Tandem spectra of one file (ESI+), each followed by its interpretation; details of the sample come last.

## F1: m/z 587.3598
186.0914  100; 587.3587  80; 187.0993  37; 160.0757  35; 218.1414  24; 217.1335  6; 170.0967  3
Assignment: Formula candidates: C35H47N4O4+, score 0.13. Energy setting: 27.5.

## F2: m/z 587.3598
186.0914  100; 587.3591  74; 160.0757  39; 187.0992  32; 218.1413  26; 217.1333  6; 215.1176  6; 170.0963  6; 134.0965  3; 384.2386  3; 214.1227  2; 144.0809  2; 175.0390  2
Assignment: Formula candidates: C35H47N4O4+, score 0.14. Fragments with one fitting formula: 170.0963 C12H12N+. Energy setting: 27.5.

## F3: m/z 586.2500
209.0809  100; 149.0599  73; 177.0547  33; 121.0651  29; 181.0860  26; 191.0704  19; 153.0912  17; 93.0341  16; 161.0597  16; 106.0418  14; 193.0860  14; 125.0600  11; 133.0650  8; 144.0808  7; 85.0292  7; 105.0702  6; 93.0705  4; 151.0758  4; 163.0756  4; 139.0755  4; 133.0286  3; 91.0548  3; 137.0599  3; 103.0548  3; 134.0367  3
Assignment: Tentatively Citrusin B, COc1cc(C(O)C(CO)Oc2c(OC)cc(C=CCO)cc2OC)ccc1OC1OC(CO)C(O)C(O)C1O or a related isomer (C27H36O13, [M+NH4]+). Energy setting: 27.5.
Chance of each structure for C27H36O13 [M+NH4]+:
- Citrusin B, COc1cc(C(O)C(CO)Oc2c(OC)cc(C=CCO)cc2OC)ccc1OC1OC(CO)C(O)C(O)C1O (30%)
- Guaiacylglycerol beta-sinapyl ether 7-O-glucoside, COc1cc(C(OC2OC(CO)C(O)C(O)C2O)C(CO)Oc2c(OC)cc(C=CCO)cc2OC)ccc1O (11%)
- COc1cc(C(O)C(CO)Oc2c(OC)cc(C=CCOC3OC(CO)C(O)C(O)C3O)cc2OC)ccc1O (3%)
- something else (56%)
Fragment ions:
- 209.0809: C11H13O4+
- 193.0860: C11H13O3+
- 191.0704: C11H11O3+
- 181.0860: C10H13O3+
- 177.0547: C10H9O3+
- 161.0597: C10H9O2+
- 153.0912: C9H13O2+
- 149.0599: C9H9O2+
- 133.0650: C9H9O+
- 125.0600: C7H9O2+
- 121.0651: C8H9O+
- 106.0418: C7H6O+•
- 105.0702: C8H9+
- 93.0705: C7H9+
- 93.0341: C6H5O+
- 85.0292: C4H5O2+

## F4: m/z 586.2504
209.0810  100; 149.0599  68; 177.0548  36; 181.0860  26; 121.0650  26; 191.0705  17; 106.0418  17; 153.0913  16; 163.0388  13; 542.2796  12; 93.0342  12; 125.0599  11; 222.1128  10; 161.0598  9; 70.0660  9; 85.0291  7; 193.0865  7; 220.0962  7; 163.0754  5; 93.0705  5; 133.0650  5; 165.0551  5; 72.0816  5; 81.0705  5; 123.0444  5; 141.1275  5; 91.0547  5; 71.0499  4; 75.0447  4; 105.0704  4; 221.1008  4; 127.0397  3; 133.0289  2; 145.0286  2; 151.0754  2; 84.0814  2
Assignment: Tentatively Citrusin B, COc1cc(C(O)C(CO)Oc2c(OC)cc(C=CCO)cc2OC)ccc1OC1OC(CO)C(O)C(O)C1O or a related isomer (C27H36O13, [M+NH4]+). Energy setting: 27.5.
Chance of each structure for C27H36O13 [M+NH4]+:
- Citrusin B, COc1cc(C(O)C(CO)Oc2c(OC)cc(C=CCO)cc2OC)ccc1OC1OC(CO)C(O)C(O)C1O (29%)
- Guaiacylglycerol beta-sinapyl ether 7-O-glucoside, COc1cc(C(OC2OC(CO)C(O)C(O)C2O)C(CO)Oc2c(OC)cc(C=CCO)cc2OC)ccc1O (11%)
- COc1cc(C(O)C(CO)Oc2c(OC)cc(C=CCOC3OC(CO)C(O)C(O)C3O)cc2OC)ccc1O (3%)
- something else (57%)
Fragment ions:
- 222.1128: C12H16NO3+
- 209.0810: C11H13O4+
- 193.0865: C11H13O3+
- 191.0705: C11H11O3+
- 181.0860: C10H13O3+
- 177.0548: C10H9O3+
- 165.0551: C9H9O3+
- 163.0754: C10H11O2+
- 163.0388: C9H7O3+
- 161.0598: C10H9O2+
- 153.0913: C9H13O2+
- 149.0599: C9H9O2+
- 141.1275: C9H17O+
- 133.0650: C9H9O+
- 125.0599: C7H9O2+
- 123.0444: C7H7O2+
- 121.0650: C8H9O+
- 106.0418: C7H6O+•
- 93.0705: C7H9+
- 93.0342: C6H5O+
- 91.0547: C7H7+
- 85.0291: C4H5O2+
- 81.0705: C6H9+
- 71.0499: C4H7O+

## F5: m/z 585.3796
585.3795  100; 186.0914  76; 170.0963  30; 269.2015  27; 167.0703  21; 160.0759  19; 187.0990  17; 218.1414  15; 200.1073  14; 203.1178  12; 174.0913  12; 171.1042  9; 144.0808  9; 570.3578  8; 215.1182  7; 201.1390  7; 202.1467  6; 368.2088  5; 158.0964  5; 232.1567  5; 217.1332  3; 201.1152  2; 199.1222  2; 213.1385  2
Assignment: Fragments with one fitting formula: 170.0963 C12H12N+, 158.0964 C11H12N+, 144.0808 C10H10N+. Energy setting: 27.5.

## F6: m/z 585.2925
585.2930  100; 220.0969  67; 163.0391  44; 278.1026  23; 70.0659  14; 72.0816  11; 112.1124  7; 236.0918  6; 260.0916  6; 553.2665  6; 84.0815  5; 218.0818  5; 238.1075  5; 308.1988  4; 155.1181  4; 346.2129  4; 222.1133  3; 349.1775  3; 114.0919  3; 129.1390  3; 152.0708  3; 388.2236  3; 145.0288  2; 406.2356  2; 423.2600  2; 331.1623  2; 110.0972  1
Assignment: Ion formula probably C30H41N4O8+. Energy setting: 27.5.
Fragment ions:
- 585.2930: precursor
- 553.2665: C29H37N4O7+ (CH4O lost)
- 388.2236: C21H30N3O4+
- 349.1775: C18H25N2O5+
- 346.2129: C19H28N3O3+
- 278.1026: C14H16NO5+
- 260.0916: C14H14NO4+
- 238.1075: C12H16NO4+
- 236.0918: C12H14NO4+
- 222.1133: C12H16NO3+
- 220.0969: C12H14NO3+
- 218.0818: C12H12NO3+
- 163.0391: C9H7O3+
- 155.1181: C8H15N2O+
- 152.0708: C8H10NO2+
- 129.1390: C7H17N2+
- 114.0919: C6H12NO+
- 112.1124: C7H14N+
- 84.0815: C5H10N+
- 72.0816: C4H10N+
- 70.0659: C4H8N+

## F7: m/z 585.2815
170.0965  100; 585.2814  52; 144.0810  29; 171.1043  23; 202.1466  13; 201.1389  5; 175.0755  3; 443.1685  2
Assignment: Formula candidates: C31H41N2O9+, score 0.26. Fragments with one fitting formula: 170.0965 C12H12N+, 144.0810 C10H10N+. Energy setting: 27.5.

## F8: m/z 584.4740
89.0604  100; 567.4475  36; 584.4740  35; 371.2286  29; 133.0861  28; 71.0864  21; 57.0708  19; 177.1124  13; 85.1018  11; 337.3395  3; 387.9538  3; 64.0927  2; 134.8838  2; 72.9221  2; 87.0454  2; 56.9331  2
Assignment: [M+NH4]+ of C30H62O9; probably CCCCCCCCCCCCCCOCCOCCOCCOCCOCCOCCOCCOCCO or a near isomer. Class: Organooxygen compounds. Energy setting: 27.5.
Chance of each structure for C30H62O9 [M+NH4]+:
- CCCCCCCCCCCCCCOCCOCCOCCOCCOCCOCCOCCOCCO (71%)
- something else (29%)
Fragment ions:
- 584.4740: precursor
- 567.4475: C30H63O9+ (NH3 lost)
- 371.2286: C16H35O9+
- 177.1124: C8H17O4+
- 133.0861: C6H13O3+
- 89.0604: C4H9O2+
- 85.1018: C6H13+
- 71.0864: C5H11+
- 57.0708: C4H9+

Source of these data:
Organism listed for the study: Selaginella moellendorffii
Mass spectrometer: Q Exactive
Project: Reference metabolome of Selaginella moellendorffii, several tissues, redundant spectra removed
